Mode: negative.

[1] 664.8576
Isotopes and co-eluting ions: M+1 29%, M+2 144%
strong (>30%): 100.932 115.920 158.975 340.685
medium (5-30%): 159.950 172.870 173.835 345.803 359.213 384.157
Reads as inorganic or metal-containing ion. Retention time: 2 s. Collision energy 30.

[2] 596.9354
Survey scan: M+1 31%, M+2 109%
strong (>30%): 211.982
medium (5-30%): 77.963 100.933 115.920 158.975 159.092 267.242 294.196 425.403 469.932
Reads as inorganic or metal-containing ion. Retention time: 2 s. Collision energy 30.

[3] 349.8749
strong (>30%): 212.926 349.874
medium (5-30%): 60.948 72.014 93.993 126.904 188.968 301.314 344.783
Reads as inorganic or metal-containing ion. Retention time: 2 s. Collision energy 30.

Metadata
Acquired on: Thermo Q Exactive HF-X Orbitrap
Study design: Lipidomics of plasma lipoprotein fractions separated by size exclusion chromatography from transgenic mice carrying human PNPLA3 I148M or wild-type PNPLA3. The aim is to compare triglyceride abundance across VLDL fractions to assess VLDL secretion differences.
Sample: method: reversed phase C30, polarity switching; run type: pooled QC; sec fraction: QC Pool; sample source: Plasma VLDL Fraction; material: Blood (plasma)
Study: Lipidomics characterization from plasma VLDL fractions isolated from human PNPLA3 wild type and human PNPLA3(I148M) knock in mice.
